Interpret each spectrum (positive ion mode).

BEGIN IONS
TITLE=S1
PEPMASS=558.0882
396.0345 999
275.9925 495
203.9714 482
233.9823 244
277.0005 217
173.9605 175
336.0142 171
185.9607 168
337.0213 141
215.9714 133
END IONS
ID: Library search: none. Formula: undetermined. Mass differences fit C6H10O5 to 396.0345, C12H20O10 to 233.9823. It comes off at 61 s.

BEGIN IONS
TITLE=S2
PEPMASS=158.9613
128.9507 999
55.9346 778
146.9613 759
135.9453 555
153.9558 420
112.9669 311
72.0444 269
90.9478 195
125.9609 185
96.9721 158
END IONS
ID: Reads as inorganic or metal-containing ion. Confidence 0.80. It comes off at 62 s.

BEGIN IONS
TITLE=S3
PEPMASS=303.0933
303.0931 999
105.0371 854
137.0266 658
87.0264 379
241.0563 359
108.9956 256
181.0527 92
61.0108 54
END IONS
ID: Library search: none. Tentative formulas, best first: C12H20N2O3PS+ 0.38. It comes off at 63 s.

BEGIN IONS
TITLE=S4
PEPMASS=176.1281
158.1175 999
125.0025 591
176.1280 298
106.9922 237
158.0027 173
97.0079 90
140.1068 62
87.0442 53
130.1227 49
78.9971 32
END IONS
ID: Ion C8H18NO3+, likely [M+H]+ of C8H17NO3; structure open. It comes off at 64 s.

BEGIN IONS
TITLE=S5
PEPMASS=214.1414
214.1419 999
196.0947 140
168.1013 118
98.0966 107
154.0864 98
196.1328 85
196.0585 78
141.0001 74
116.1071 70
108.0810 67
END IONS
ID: Composition C9H21NNaO3+; not identified further. This ion alone may not settle the call. It comes off at 67 s.

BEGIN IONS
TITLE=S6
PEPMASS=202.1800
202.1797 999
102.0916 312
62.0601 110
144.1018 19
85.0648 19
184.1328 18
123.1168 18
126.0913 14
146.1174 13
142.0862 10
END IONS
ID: [M+H]+ of C11H23NO2, probably 4-Hydroxy-1-(2-hydroxyethyl)-2,2,6,6-tetramethylpiperidine, CC1(C)CC(O)CC(C)(C)N1CCO. Confidence 0.78. It comes off at 68 s.
Annotated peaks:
  202.1797: precursor
  146.1174: C7H16NO2+ (C4H8 lost)
  144.1018: C7H14NO2+ (C4H10 lost)
  123.1168: C9H15+ (C2H9NO2 lost)
  102.0916: C5H12NO+
  85.0648: C5H9O+
  62.0601: C2H8NO+
Chance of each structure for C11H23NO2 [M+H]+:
  4-Hydroxy-1-(2-hydroxyethyl)-2,2,6,6-tetramethylpiperidine, CC1(C)CC(O)CC(C)(C)N1CCO (0.78)
  1-(2-hydroxyethyl)-2,2,5,6-tetramethylpiperidin-4-ol, CC1C(O)CC(C)(C)N(CCO)C1C (0.04)
  1-(2-hydroxyethyl)-2,2,5,5-tetramethylpiperidin-4-ol, CC1(C)CN(CCO)C(C)(C)CC1O (0.04)
  something else (0.14)

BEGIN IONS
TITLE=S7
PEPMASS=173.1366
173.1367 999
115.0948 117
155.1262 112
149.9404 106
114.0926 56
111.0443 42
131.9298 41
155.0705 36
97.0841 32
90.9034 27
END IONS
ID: Composition C9H18NO2+; not identified further. What was isolated is the M+1 isotope of that ion. It comes off at 69 s.

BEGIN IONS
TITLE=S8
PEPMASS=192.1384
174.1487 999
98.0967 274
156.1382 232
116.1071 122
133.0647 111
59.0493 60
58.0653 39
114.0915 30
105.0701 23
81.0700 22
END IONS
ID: Composition C12H18NO+; not identified further. A better scan would help confirm this. It comes off at 69 s.

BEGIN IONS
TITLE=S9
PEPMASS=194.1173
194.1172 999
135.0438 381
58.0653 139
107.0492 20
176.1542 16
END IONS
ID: Tentatively (4-carboxyphenyl)methyl-trimethylazanium, C[N+](C)(C)Cc1ccc(C(=O)O)cc1 or a related isomer (C11H16NO2, [M]+). Confidence 0.52. It comes off at 70 s.
Annotated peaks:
  194.1172: precursor
  135.0438: C8H7O2+ (C3H9N lost)
  107.0492: C7H7O+ (C4H9NO lost)
  58.0653: C3H8N+
Chance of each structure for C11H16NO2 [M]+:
  (4-carboxyphenyl)methyl-trimethylazanium, C[N+](C)(C)Cc1ccc(C(=O)O)cc1 (0.35)
  (3-carboxyphenyl)methyl-trimethylazanium, C[N+](C)(C)Cc1cccc(C(=O)O)c1 (0.06)
  something else (0.59)

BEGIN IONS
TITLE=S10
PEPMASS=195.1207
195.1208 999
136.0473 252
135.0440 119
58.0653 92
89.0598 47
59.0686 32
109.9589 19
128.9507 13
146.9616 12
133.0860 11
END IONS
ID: Composition C11H16NO2+; not identified further. What was isolated is the M+1 isotope of that ion. It comes off at 71 s.

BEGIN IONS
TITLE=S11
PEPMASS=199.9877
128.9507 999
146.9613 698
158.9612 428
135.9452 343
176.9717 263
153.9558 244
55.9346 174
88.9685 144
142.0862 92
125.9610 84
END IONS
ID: Reads as inorganic or metal-containing ion. Confidence 0.80. It comes off at 72 s.

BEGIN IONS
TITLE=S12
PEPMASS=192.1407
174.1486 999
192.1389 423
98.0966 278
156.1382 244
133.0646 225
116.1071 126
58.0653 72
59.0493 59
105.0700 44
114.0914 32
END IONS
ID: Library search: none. Formula: undetermined. Fragments with one fitting formula: 59.0493 C3H7O+, 58.0653 C3H8N+. It comes off at 75 s.

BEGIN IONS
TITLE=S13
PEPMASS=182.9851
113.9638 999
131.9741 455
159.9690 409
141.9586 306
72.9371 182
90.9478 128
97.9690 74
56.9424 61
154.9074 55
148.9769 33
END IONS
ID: Reads as inorganic or metal-containing ion. Confidence 0.80. It comes off at 78 s.

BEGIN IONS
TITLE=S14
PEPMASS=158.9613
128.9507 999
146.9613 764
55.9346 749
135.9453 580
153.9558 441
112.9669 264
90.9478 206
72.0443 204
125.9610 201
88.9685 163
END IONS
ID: Reads as inorganic or metal-containing ion. Confidence 0.80. It comes off at 99 s.

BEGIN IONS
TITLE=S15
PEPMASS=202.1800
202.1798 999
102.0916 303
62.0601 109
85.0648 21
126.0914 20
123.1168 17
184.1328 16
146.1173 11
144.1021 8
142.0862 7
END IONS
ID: [M+H]+ of C11H23NO2, probably 4-Hydroxy-1-(2-hydroxyethyl)-2,2,6,6-tetramethylpiperidine, CC1(C)CC(O)CC(C)(C)N1CCO. Confidence 0.78. It comes off at 102 s.
Annotated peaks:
  202.1798: precursor
  123.1168: C9H15+ (C2H9NO2 lost)
  102.0916: C5H12NO+
  85.0648: C5H9O+
  62.0601: C2H8NO+
Chance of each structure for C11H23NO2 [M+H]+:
  4-Hydroxy-1-(2-hydroxyethyl)-2,2,6,6-tetramethylpiperidine, CC1(C)CC(O)CC(C)(C)N1CCO (0.78)
  1-(2-hydroxyethyl)-2,2,5,6-tetramethylpiperidin-4-ol, CC1C(O)CC(C)(C)N(CCO)C1C (0.04)
  1-(2-hydroxyethyl)-2,2,5,5-tetramethylpiperidin-4-ol, CC1(C)CN(CCO)C(C)(C)CC1O (0.04)
  something else (0.14)

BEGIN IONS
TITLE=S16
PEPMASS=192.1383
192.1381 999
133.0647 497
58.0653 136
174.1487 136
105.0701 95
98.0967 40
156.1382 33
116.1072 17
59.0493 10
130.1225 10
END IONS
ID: Composition C12H18NO+; not identified further. A better scan would help confirm this. Confidence 0.97. It comes off at 103 s.
Annotated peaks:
  192.1381: precursor
  133.0647: C9H9O+ (C3H9N lost)
  105.0701: C8H9+ (C4H9NO lost)
  98.0967: C6H12N+ (C6H6O lost)
  58.0653: C3H8N+
Chance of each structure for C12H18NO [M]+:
  (4-acetylphenyl)methyl-trimethylazanium, CC(=O)c1ccc(C[N+](C)(C)C)cc1 (0.42)
  trimethyl-(2-oxo-3-phenylpropyl)azanium, C[N+](C)(C)CC(=O)Cc1ccccc1 (0.05)
  trimethyl-(2-oxo-1-phenylpropyl)azanium, CC(=O)C(c1ccccc1)[N+](C)(C)C (0.05)
  something else (0.48)

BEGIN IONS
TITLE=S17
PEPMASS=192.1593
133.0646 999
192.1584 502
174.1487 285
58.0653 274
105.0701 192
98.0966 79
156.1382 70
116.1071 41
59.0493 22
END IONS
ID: Composition C9H22NO3+; not identified further. It comes off at 104 s.

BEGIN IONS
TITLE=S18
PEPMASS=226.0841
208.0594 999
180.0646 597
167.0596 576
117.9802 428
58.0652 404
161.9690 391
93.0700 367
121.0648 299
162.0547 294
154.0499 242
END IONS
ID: Composition C9H17KNO3+; not identified further. This ion alone may not settle the call. It comes off at 117 s.

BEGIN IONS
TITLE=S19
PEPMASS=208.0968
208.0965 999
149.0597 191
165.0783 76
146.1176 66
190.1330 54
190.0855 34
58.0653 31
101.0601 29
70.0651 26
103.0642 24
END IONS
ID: Ion C11H14NO3+, likely [M+H]+ of C11H13NO3; structure open. Confidence 0.76. It comes off at 124 s.
Annotated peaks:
  208.0965: precursor
  190.0855: C11H12NO2+ (H2O lost)
  165.0783: C9H11NO2+•
  149.0597: C9H9O2+ (C2H5NO lost)
  101.0601: C5H9O2+
  70.0651: C4H8N+
  58.0653: C3H8N+

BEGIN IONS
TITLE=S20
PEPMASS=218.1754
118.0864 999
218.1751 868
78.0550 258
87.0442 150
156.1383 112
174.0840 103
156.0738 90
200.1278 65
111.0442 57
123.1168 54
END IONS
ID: Ion C11H24NO3+, likely [M+H]+ of C11H23NO3; structure open. Confidence 0.88. It comes off at 124 s.
Annotated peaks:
  218.1751: precursor
  156.1383: C9H18NO+ (C2H6O2 lost)
  123.1168: C9H15+ (C2H9NO3 lost)
  118.0864: C5H12NO2+
  111.0442: C6H7O2+
  87.0442: C4H7O2+
  78.0550: C2H8NO2+

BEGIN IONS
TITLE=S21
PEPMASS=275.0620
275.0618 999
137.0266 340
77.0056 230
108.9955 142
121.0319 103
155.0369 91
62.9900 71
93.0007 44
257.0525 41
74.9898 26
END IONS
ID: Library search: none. Tentative formulas, best first: C10H16N2O3PS+ 0.09. Mass differences fit H2O to 257.0525. It comes off at 126 s.

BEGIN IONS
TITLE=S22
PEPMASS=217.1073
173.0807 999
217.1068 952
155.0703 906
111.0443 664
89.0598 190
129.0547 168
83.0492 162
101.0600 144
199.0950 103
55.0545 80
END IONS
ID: Tentatively Lactone G (AA-DEG), O=C1CCCCC(=O)OCCOCCO1 or a related isomer (C10H16O5, [M+H]+). Confidence 0.61. It comes off at 126 s.
Annotated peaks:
  217.1068: precursor
  173.0807: C8H13O4+ (C2H4O lost)
  155.0703: C8H11O3+ (C2H6O2 lost)
  129.0547: C6H9O3+ (C4H8O2 lost)
  111.0443: C6H7O2+
  101.0600: C5H9O2+
  89.0598: C4H9O2+
  83.0492: C5H7O+
  55.0545: C4H7+
Chance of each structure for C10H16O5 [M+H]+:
  Lactone G (AA-DEG), O=C1CCCCC(=O)OCCOCCO1 (0.31)
  something else (0.69)

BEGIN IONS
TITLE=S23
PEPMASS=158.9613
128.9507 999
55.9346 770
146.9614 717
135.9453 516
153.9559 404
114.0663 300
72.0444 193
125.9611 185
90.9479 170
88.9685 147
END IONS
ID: Reads as inorganic or metal-containing ion. Confidence 0.80. It comes off at 127 s.

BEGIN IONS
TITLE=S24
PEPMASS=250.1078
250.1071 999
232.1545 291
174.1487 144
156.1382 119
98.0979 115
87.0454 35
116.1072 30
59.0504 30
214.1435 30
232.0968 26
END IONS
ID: Best ion formula, uncertain: C13H16NO4+. A better scan would help confirm this. It comes off at 129 s.

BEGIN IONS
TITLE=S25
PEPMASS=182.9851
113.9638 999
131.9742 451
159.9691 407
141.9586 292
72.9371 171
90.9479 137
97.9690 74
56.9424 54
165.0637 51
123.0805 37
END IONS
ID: Reads as inorganic or metal-containing ion. Confidence 0.80. It comes off at 130 s.

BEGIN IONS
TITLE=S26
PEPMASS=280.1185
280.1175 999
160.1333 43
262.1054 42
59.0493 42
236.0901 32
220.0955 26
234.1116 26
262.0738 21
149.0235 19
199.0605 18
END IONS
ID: Best ion formula, uncertain: C14H18NO5+. It comes off at 130 s.

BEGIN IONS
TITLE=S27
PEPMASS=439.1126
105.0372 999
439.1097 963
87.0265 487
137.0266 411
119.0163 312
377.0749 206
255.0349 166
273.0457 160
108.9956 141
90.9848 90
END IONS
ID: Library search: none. Tentative formulas, best first: C14H23N4O10S+ 0.11. It comes off at 130 s.

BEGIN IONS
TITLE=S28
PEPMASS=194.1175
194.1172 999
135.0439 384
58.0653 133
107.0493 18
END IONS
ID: Tentatively (4-carboxyphenyl)methyl-trimethylazanium, C[N+](C)(C)Cc1ccc(C(=O)O)cc1 or a related isomer (C11H16NO2, [M]+). Confidence 0.52. It comes off at 131 s.
Annotated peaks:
  194.1172: precursor
  135.0439: C8H7O2+ (C3H9N lost)
  107.0493: C7H7O+ (C4H9NO lost)
  58.0653: C3H8N+
Chance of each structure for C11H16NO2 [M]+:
  (4-carboxyphenyl)methyl-trimethylazanium, C[N+](C)(C)Cc1ccc(C(=O)O)cc1 (0.35)
  (3-carboxyphenyl)methyl-trimethylazanium, C[N+](C)(C)Cc1cccc(C(=O)O)c1 (0.06)
  something else (0.59)

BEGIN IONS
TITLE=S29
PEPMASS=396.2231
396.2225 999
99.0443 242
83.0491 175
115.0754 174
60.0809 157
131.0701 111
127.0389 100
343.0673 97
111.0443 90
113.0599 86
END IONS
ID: Best ion formula, uncertain: C17H34NO9+. The call may need more than this one scan. Confidence 0.52. It comes off at 135 s.
Annotated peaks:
  396.2225: precursor
  131.0701: C6H11O3+
  127.0389: C6H7O3+
  115.0754: C6H11O2+
  113.0599: C6H9O2+
  111.0443: C6H7O2+
  99.0443: C5H7O2+
  83.0491: C5H7O+

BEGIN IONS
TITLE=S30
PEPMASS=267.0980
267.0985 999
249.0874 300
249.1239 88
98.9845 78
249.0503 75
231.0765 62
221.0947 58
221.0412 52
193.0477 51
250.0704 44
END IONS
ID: Ion C12H15N2O5+, likely [M+H]+ of C12H14N2O5; structure open. Confidence 0.70. It comes off at 136 s.
Annotated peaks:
  267.0985: precursor
  250.0704: C12H12NO5+ (NH3 lost)
  249.0874: C12H13N2O4+ (H2O lost)
  231.0765: C12H11N2O3+ (2 H2O lost)

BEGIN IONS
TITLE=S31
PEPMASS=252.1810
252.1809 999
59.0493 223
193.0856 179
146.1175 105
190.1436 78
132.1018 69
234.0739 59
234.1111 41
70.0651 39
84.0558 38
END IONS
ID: Ion C11H26NO5+, likely [M+H]+ of C11H25NO5; structure open. Confidence 0.89. It comes off at 137 s.
Annotated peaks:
  252.1809: precursor
  190.1436: C9H20NO3+ (C2H6O2 lost)
  146.1175: C7H16NO2+
  132.1018: C6H14NO2+
  70.0651: C4H8N+
  59.0493: C3H7O+

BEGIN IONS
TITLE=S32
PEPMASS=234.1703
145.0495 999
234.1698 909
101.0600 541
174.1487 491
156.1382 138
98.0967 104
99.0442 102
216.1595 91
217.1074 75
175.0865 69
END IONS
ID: Composition C11H24NO4+; not identified further. Confidence 0.94. It comes off at 139 s.
Annotated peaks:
  234.1698: precursor
  216.1595: C11H22NO3+ (H2O lost)
  174.1487: C9H20NO2+ (C2H4O2 lost)
  156.1382: C9H18NO+ (C2H6O3 lost)
  101.0600: C5H9O2+
  99.0442: C5H7O2+
  98.0967: C6H12N+

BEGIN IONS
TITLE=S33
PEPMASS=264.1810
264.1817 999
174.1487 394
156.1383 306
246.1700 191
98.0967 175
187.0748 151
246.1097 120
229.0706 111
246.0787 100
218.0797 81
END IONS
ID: Ion C12H26NO5+, likely [M+H]+ of C12H25NO5; structure open. Confidence 0.72. It comes off at 140 s.
Annotated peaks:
  264.1817: precursor
  246.1700: C12H24NO4+ (H2O lost)
  174.1487: C9H20NO2+ (C3H6O3 lost)
  156.1383: C9H18NO+
  98.0967: C6H12N+

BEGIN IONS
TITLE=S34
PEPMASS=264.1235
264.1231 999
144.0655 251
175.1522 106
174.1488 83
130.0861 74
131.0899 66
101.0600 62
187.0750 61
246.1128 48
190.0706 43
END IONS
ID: Ion C14H18NO4+, likely [M+H]+ of C14H17NO4; structure open. Confidence 0.78. It comes off at 142 s.
Annotated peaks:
  264.1231: precursor
  246.1128: C14H16NO3+ (H2O lost)
  187.0750: C12H11O2+ (C2H7NO2 lost)
  144.0655: C6H10NO3+
  130.0861: C6H12NO2+
  101.0600: C5H9O2+

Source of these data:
Study organism: Cyanobacteria
Mass spectrometer: Q Exactive
Preparation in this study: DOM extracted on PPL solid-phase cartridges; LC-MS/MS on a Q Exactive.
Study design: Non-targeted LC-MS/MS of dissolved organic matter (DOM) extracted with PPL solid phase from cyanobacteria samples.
Material: dissolved organic matter PPL extract
Extract: PPL solid phase extraction
Dataset: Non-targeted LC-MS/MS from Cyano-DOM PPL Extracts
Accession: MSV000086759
